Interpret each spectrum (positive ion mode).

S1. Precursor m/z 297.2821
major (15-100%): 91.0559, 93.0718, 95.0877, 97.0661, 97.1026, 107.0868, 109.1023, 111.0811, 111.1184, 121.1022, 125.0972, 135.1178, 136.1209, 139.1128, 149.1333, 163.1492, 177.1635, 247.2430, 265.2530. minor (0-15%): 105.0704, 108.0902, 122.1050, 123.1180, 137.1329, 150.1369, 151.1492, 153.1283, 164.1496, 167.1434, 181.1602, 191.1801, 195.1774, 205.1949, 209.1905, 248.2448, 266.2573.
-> A weak lead: FA 18:1 methyl ester, C19H36O2, [M+H]+. Retention 12.0 min.
Peak formulas, by exact mass: 265.2530: C18H33O+ | 247.2430: C18H31+ | 209.1905: C14H25O+ | 181.1602: C12H21O+ | 167.1434: C11H19O+ | 163.1492: C12H19+ | 153.1283: C10H17O+ | 151.1492: C11H19+ | 149.1333: C11H17+ | 139.1128: C9H15O+ | 137.1329: C10H17+ | 135.1178: C10H15+ | 125.0972: C8H13O+ | 123.1180: C9H15+ | 121.1022: C9H13+ | 111.1184: C8H15+ | 111.0811: C7H11O+ | 109.1023: C8H13+ | 107.0868: C8H11+ | 105.0704: C8H9+ | 97.1026: C7H13+ | 97.0661: C6H9O+ | 95.0877: C7H11+ | 93.0718: C7H9+ | 91.0559: C7H7+

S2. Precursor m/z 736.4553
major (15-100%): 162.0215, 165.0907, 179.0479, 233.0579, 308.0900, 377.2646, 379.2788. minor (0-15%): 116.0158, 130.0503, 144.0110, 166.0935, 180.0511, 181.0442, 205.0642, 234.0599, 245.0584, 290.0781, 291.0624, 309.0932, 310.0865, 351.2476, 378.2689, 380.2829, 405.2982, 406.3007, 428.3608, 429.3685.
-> C39H66N3O8S+; most likely C39H65N3O8S as [M+H]+. No structure assigned. Retention 11.8 min.
Peak formulas, by exact mass: 165.0907: C10H13O2+ | 162.0215: C5H8NO3S+ | 130.0503: C5H8NO3+

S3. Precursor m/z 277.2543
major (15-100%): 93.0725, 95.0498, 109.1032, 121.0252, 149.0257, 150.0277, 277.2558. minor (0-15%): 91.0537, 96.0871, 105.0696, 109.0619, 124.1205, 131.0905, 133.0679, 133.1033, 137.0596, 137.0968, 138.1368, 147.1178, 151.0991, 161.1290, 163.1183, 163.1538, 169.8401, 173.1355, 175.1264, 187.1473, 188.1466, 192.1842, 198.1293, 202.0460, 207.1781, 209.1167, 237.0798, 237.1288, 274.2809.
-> Tentative composition C19H33O+. A better scan would help confirm this. Some main peaks are unassigned, so the spectrum may be mixed. Retention 12.1 min.

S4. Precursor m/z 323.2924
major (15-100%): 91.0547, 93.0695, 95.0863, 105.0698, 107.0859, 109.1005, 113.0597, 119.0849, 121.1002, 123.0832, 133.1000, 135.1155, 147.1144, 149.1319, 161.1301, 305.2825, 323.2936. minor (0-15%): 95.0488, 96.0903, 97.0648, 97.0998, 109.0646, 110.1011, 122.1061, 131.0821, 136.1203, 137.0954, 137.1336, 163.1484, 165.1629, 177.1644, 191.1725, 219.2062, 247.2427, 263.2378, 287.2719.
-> Losses from the precursor: H2O to 305.2825, 2 H2O to 287.2719. Tentative formulas, best first: C21H39O2+ (84% of fragment height). Assuming C21H39O2+: assigned ions: 305.2825 C21H37O+, 287.2719 C21H35+, 263.2378 C18H31O+, 247.2427 C18H31+, 177.1644 C13H21+, 165.1629 C12H21+, 163.1484 C12H19+, 149.1319 C11H17+, 137.1336 C10H17+, 137.0954 C9H13O+, 135.1155 C10H15+, 133.1000 C10H13+, 121.1002 C9H13+, 119.0849 C9H11+, 113.0597 C6H9O2+, 109.1005 C8H13+, 109.0646 C7H9O+, 107.0859 C8H11+, 105.0698 C8H9+, 97.0998 C7H13+, 97.0648 C6H9O+, 95.0863 C7H11+, 95.0488 C6H7O+, 93.0695 C7H9+, 91.0547 C7H7+. Retention 11.7 min.

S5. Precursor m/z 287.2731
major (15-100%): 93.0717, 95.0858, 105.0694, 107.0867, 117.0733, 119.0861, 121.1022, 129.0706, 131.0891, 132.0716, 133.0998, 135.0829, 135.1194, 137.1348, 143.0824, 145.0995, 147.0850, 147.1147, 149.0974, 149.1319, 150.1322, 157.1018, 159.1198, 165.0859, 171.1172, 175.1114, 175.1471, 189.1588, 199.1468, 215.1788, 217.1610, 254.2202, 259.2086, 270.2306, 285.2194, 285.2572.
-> Tentative composition C21H35+. A better scan would help confirm this. Some main peaks are unassigned, so the spectrum may be mixed. Retention 11.9 min.

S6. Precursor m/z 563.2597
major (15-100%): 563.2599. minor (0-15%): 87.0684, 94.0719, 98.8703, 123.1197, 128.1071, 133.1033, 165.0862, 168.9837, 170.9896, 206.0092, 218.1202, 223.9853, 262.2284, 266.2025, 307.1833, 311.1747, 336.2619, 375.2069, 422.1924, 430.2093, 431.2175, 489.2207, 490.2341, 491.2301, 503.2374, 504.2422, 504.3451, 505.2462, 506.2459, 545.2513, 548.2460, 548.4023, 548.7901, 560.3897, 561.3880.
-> Losses from the precursor: H2O to 545.2513, C2H4O2 to 503.2374, C5H8O4 to 431.2175. Tentative formulas, best first: C28H39N2O10+ (84% of fragment height). Retention 11.6 min.

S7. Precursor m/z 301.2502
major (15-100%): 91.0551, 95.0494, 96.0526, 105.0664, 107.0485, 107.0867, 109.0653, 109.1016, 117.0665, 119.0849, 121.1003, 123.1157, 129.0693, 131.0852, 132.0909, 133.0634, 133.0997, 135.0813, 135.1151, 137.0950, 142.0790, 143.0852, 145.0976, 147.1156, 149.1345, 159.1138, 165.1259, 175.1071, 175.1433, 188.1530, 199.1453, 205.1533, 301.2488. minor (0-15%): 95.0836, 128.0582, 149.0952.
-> Tentative composition C21H33O+. A better scan would help confirm this. Retention 11.6 min.
Peak formulas, by exact mass: 149.1345: C11H17+ | 149.0952: C10H13O+ | 147.1156: C11H15+ | 143.0852: C11H11+ | 137.0950: C9H13O+ | 135.0813: C9H11O+ | 133.0634: C9H9O+ | 131.0852: C10H11+ | 129.0693: C10H9+ | 123.1157: C9H15+ | 121.1003: C9H13+ | 119.0849: C9H11+ | 109.1016: C8H13+ | 109.0653: C7H9O+ | 107.0867: C8H11+ | 107.0485: C7H7O+ | 95.0494: C6H7O+ | 91.0551: C7H7+

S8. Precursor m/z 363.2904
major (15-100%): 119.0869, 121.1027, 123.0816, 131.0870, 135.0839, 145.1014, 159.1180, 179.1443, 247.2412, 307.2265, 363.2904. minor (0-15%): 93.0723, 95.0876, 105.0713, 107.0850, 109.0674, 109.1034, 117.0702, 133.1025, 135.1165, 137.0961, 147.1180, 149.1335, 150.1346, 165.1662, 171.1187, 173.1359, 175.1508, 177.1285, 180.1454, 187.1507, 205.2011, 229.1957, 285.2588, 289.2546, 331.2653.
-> Tentative composition C23H39O3+. Retention 12.1 min.
Peak formulas, by exact mass: 363.2904: precursor | 331.2653: C22H35O2+ | 307.2265: C19H31O3+ | 289.2546: C20H33O+ | 285.2588: C21H33+ | 247.2412: C18H31+ | 229.1957: C17H25+ | 187.1507: C14H19+ | 179.1443: C12H19O+ | 177.1285: C12H17O+ | 175.1508: C13H19+ | 171.1187: C13H15+ | 165.1662: C12H21+ | 159.1180: C12H15+ | 149.1335: C11H17+ | 147.1180: C11H15+ | 145.1014: C11H13+ | 137.0961: C9H13O+ | 135.1165: C10H15+ | 133.1025: C10H13+ | 131.0870: C10H11+ | 123.0816: C8H11O+ | 121.1027: C9H13+ | 119.0869: C9H11+ | 117.0702: C9H9+ | 109.1034: C8H13+ | 107.0850: C8H11+ | 105.0713: C8H9+ | 95.0876: C7H11+
Candidates for C23H38O3 [M+H]+, with the chance of each: COC1CC2CC(C)(O)CCC2(C)C2CCC3(C)C(C(C)=O)CCC3C12, p=22% | COC1CC2C(CCC3CC(C)(O)CCC32C)C2CCC(C(C)=O)C12C, p=13% | something else, p=65%

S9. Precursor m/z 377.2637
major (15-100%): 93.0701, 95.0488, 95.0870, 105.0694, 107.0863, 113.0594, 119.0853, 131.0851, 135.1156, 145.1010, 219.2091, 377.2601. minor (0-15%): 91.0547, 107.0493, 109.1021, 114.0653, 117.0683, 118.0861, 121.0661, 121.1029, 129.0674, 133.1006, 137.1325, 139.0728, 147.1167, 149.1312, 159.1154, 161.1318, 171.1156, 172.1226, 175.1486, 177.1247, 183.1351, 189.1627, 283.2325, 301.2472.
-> Low-mass fragments fit 121.1029 C9H13+, 118.0861 C5H12NO2+, 109.1021 C8H13+, 95.0870 C7H11+. Tentative formulas, best first: C18H37N2O6+ (92% of fragment height). Retention 11.7 min.

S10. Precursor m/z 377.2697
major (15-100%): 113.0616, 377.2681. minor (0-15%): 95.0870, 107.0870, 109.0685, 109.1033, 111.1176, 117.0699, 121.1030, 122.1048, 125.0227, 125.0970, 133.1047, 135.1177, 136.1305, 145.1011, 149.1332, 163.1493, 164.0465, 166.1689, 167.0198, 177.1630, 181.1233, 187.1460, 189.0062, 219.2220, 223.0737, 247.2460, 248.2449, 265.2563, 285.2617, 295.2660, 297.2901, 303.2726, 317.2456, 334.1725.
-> Tentative composition C23H37O4+. Retention 12.1 min.
Peak formulas, by exact mass: 377.2681: precursor | 317.2456: C21H33O2+ | 303.2726: C21H35O+ | 295.2660: C19H35O2+ | 285.2617: C21H33+ | 265.2563: C18H33O+ | 181.1233: C11H17O2+ | 177.1630: C13H21+ | 163.1493: C12H19+ | 149.1332: C11H17+ | 145.1011: C11H13+ | 135.1177: C10H15+ | 125.0970: C8H13O+ | 125.0227: C6H5O3+ | 121.1030: C9H13+ | 117.0699: C9H9+ | 113.0616: C6H9O2+ | 111.1176: C8H15+ | 109.1033: C8H13+ | 107.0870: C8H11+ | 95.0870: C7H11+
Candidates for C23H36O4 [M+H]+, with the chance of each: CC(=O)OC1CCC2(C)C(CCC3C2CCC2(C)C(OC(C)=O)CCC32)C1, p=14% | CC12CCCCC1CCC1C2CCC2(C)C(OC(=O)CCC(=O)O)CCC12, p=8% | C=C1CCCC2C1(COC(C)=O)C(C)CC(C)C2(C)C1CC2CCOC2O1, p=5% | something else, p=73%

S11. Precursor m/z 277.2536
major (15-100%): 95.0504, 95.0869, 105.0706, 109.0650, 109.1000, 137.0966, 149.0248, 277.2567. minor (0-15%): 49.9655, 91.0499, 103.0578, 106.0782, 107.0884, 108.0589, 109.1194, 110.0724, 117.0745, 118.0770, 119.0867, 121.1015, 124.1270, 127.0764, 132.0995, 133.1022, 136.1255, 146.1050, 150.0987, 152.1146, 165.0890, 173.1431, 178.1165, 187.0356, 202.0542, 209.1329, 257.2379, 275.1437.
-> Tentative composition C19H33O+. Retention 12.0 min.
Peak formulas, by exact mass: 277.2567: precursor | 137.0966: C9H13O+ | 133.1022: C10H13+ | 121.1015: C9H13+ | 119.0867: C9H11+ | 109.1000: C8H13+ | 109.0650: C7H9O+ | 105.0706: C8H9+ | 95.0869: C7H11+ | 95.0504: C6H7O+
Candidates for C19H32O [M+H]+, with the chance of each: 2-[(E)-pentadec-1-enyl]furan, CCCCCCCCCCCCCC=Cc1ccco1, p=22% | something else, p=78%

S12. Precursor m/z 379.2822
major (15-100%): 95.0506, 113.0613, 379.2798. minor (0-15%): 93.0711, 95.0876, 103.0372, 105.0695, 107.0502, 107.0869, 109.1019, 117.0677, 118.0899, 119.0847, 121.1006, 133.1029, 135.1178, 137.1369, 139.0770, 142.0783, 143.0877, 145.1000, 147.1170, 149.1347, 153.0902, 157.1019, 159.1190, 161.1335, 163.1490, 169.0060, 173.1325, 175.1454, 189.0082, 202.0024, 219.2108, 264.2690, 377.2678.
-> Low-mass fragments fit 149.1347 C11H17+, 135.1178 C10H15+, 107.0869 C8H11+, 95.0876 C7H11+, 93.0711 C7H9+. Tentative formulas, best first: C23H39O4+ (96% of fragment height). Retention 11.9 min.

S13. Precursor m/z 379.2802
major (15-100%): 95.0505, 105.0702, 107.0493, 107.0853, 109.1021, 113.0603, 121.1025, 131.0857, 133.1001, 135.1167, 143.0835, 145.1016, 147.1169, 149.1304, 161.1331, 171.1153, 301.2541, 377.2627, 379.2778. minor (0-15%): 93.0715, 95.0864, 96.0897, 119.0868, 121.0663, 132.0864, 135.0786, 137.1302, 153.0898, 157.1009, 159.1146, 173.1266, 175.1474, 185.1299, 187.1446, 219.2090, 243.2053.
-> Low-mass fragments fit 121.1025 C9H13+, 109.1021 C8H13+, 95.0864 C7H11+, 93.0715 C7H9+. Tentative formulas, best first: C18H39N2O6+ (95% of fragment height). Retention 11.8 min.

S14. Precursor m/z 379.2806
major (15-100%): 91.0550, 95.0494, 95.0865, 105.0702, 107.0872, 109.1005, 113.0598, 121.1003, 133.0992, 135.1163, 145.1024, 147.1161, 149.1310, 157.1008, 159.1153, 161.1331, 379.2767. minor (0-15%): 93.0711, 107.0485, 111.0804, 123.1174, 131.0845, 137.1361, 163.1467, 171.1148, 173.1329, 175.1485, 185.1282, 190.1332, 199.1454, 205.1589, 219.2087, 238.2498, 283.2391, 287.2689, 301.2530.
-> Tentative composition C23H39O4+. Retention 11.7 min.
Peak formulas, by exact mass: 301.2530: C21H33O+ | 205.1589: C14H21O+ | 175.1485: C13H19+ | 173.1329: C13H17+ | 161.1331: C12H17+ | 157.1008: C12H13+ | 147.1161: C11H15+ | 145.1024: C11H13+ | 135.1163: C10H15+ | 131.0845: C10H11+ | 123.1174: C9H15+ | 121.1003: C9H13+ | 113.0598: C6H9O2+ | 111.0804: C7H11O+ | 109.1005: C8H13+ | 107.0872: C8H11+ | 107.0485: C7H7O+ | 105.0702: C8H9+ | 95.0865: C7H11+ | 95.0494: C6H7O+ | 93.0711: C7H9+ | 91.0550: C7H7+
Candidates for C23H38O4 [M+H]+, with the chance of each: Persenone A, CCCCCC=CCC=CCCCCCC=CC(=O)CC(O)COC(C)=O, p=49% | something else, p=51%

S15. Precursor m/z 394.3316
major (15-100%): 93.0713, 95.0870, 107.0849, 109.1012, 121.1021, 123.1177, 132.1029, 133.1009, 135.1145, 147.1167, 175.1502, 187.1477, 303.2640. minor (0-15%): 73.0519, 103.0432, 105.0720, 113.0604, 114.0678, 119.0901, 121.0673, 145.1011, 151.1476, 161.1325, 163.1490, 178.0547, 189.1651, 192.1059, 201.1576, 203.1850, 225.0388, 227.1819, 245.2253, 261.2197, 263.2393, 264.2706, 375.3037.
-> C24H44NO3+; most likely C24H43NO3 as [M+H]+. No structure assigned. Retention 11.9 min.
Peak formulas, by exact mass: 264.2706: C18H34N+ | 263.2393: C18H31O+ | 261.2197: C18H29O+ | 245.2253: C18H29+ | 189.1651: C14H21+ | 187.1477: C14H19+ | 175.1502: C13H19+ | 163.1490: C12H19+ | 161.1325: C12H17+ | 151.1476: C11H19+ | 147.1167: C11H15+ | 145.1011: C11H13+ | 133.1009: C10H13+ | 132.1029: C6H14NO2+ | 123.1177: C9H15+ | 121.1021: C9H13+ | 113.0604: C6H9O2+ | 109.1012: C8H13+ | 107.0849: C8H11+ | 105.0720: C8H9+ | 95.0870: C7H11+ | 93.0713: C7H9+

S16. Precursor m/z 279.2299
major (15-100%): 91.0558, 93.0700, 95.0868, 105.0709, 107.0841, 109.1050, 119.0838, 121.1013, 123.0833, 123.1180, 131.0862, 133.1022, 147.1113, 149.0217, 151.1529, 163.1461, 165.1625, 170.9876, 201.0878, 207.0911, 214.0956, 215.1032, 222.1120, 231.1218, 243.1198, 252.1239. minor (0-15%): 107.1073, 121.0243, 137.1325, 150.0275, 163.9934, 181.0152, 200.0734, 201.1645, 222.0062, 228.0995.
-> Low-mass fragments fit 123.1180 C9H15+, 95.0868 C7H11+. Retention 11.7 min.

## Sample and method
Sample origin: Homo sapiens
MS platform: maXis
Study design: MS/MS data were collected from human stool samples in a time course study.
Method: maXis instrument, MS/MS
Material: stool
Project: Human Stool Study from Human Stool
